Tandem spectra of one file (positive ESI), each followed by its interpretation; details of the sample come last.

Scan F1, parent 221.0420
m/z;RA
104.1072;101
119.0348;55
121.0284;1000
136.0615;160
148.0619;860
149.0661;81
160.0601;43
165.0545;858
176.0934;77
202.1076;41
Small ions: 119.0348 C5H3N4+. Formula: undetermined. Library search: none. RT = 16 s

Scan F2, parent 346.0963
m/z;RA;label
85.0291;43;C4H5O2+
97.0280;42;C5H5O2+
107.0492;1000;C7H7O+
108.0548;39;
136.0752;38;
150.0545;190;C8H8NO2+
184.0430;746;C8H10NO2S+
185.0437;73;
186.0379;59;C11H8NS+
280.1189;36;
Tentatively p-Hydroxybenzyldesulphoglucosinolate, OCC1OC(SC(Cc2ccc(O)cc2)=NO)C(O)C(O)C1O (C14H19NO7S, [M+H]+). Estimated probability 0.56. RT = 25 s.
Structure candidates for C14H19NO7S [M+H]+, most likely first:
- p-Hydroxybenzyldesulphoglucosinolate, OCC1OC(SC(Cc2ccc(O)cc2)=NO)C(O)C(O)C1O (0.56)
- something else (0.44)

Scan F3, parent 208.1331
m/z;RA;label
95.0508;49;
105.0336;1000;C7H5O+
106.0361;66;
149.0591;966;C9H9O2+ (C3H9N lost)
150.0634;127;
Tentatively Benzoylcholine, C[N+](C)(C)CCOC(=O)c1ccccc1 (C12H18NO2, [M]+). Likely class: Benzene and substituted derivatives. Estimated probability 0.67. RT = 92 s.
Structure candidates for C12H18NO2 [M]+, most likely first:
- Benzoylcholine, C[N+](C)(C)CCOC(=O)c1ccccc1 (0.67)
- something else (0.33)

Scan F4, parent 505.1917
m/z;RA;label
85.0285;62;C4H5O2+
119.0862;287;C9H11+
127.0404;46;
131.0860;77;C10H11+
141.0192;177;
145.0499;120;C6H9O4+
149.0960;1000;C10H13O+
150.0981;116;
159.0306;62;
163.0612;62;
Tentative composition C22H33O13+. Another ion of the same compound would help confirm this. Estimated probability 0.82. RT = 180 s

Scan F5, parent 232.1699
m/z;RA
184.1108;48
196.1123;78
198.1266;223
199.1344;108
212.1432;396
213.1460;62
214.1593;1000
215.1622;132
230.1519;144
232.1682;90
C15H22NO+; most likely C15H21NO as [M+H]+. No structure assigned. RT = 212 s

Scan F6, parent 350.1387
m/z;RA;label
137.0599;1000;C8H9O2+
138.0607;111;
169.0878;65;
196.0756;103;C13H10NO+
213.0822;103;
214.0860;323;C13H12NO2+
215.0903;83;
226.0837;54;
332.1215;108;
350.1402;561;precursor
Tentative composition C21H20NO4+. Estimated probability 0.68. RT = 212 s

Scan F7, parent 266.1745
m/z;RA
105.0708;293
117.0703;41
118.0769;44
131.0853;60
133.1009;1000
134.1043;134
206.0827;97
Small ions: 133.1009 C10H13+, 131.0853 C10H11+. Candidate ion formulas, none certain: C15H24NO3+ 0.20. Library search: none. RT = 238 s

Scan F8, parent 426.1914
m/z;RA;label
70.0661;386;
123.0441;1000;C7H7O2+
124.0487;125;
153.0553;347;C8H9O3+
163.0397;55;C9H7O3+
165.0543;760;C9H9O3+
166.0577;93;
193.0885;62;
195.0664;185;
234.1105;345;
Tentative composition C24H28NO6+. Estimated probability 0.58. RT = 239 s

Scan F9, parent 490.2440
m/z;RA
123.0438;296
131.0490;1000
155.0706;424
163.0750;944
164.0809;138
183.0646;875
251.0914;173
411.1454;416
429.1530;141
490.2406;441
Small ions: 155.0706 C8H11O3+, 123.0438 C7H7O2+. Formula: undetermined. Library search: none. RT = 240 s

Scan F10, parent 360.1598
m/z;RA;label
236.1075;49;C16H14NO+
316.1337;25;
317.1425;38;
344.1283;203;C22H18NO3+ (CH4 lost)
345.1359;748;C22H19NO3+•
346.1388;170;
360.1595;1000;precursor
Tentative composition C23H22NO3+. Estimated probability 0.66. RT = 254 s

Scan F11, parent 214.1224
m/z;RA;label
154.0641;164;C11H8N+ (C3H8O lost)
158.0974;34;
172.0753;1000;C11H10NO+ (C3H6 lost)
173.0813;122;
198.0921;243;C13H12NO+ (CH4 lost)
198.1263;75;
199.0999;83;
212.1451;67;
214.1227;347;precursor
C14H16NO+; most likely C14H15NO as [M+H]+. No structure assigned. Estimated probability 0.78. RT = 254 s

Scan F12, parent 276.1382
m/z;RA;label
150.0574;41;
151.0499;37;
232.1120;1000;C17H14N+ (C2H4O lost)
233.1170;182;
276.1380;782;precursor
Tentative composition C19H18NO+. Estimated probability 0.54. RT = 255 s

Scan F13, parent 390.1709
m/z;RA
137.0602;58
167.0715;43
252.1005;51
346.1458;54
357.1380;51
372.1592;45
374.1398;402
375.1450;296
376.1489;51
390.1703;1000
Precursor loses H2O to 372.1592. Candidate ion formulas, none certain: C24H24NO4+ 0.87. Under C24H24NO4+: assigned ions: 374.1398 C23H20NO4+, 372.1592 C24H22NO3+, 137.0602 C8H9O2+. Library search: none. RT = 256 s

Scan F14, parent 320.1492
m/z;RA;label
86.0962;468;C5H12N+
131.0485;546;C9H7O+
135.0440;391;C8H7O2+
151.0392;1000;C8H7O3+
152.1068;372;C9H14NO+
170.1183;611;C9H16NO2+
187.0404;362;
189.0548;615;C11H9O3+
217.0495;491;C12H9O4+
302.1367;373;
Tentatively O=C(C=CC(O)C(O)c1ccc2c(c1)OCO2)N1CCCCC1 (C17H21NO5, [M+H]+). Estimated probability 0.56. RT = 256 s.
Structure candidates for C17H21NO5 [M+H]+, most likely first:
- O=C(C=CC(O)C(O)c1ccc2c(c1)OCO2)N1CCCCC1 (0.56)
- O=C(C(O)C(O)C=Cc1ccc2c(c1)OCO2)N1CCCCC1 (0.08)
- something else (0.36)

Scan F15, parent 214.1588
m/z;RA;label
170.0973;38;C12H12N+ (C3H8 lost)
172.1119;45;C12H14N+ (C3H6 lost)
173.1186;37;
184.1123;128;C13H14N+ (C2H6 lost)
185.1188;42;
196.1130;49;
198.1275;479;C14H16N+ (CH4 lost)
199.1331;146;
212.1432;135;
214.1590;1000;precursor
C15H20N+; most likely C15H19N as [M+H]+. No structure assigned. Estimated probability 0.77. RT = 259 s

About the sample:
Source given for the study: food metagenome
Mass spectrometer: maXis
Material: food
Method: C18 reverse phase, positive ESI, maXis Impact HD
Extract: ethanol-water
Project: GFOP - Food - Plate1-26;28
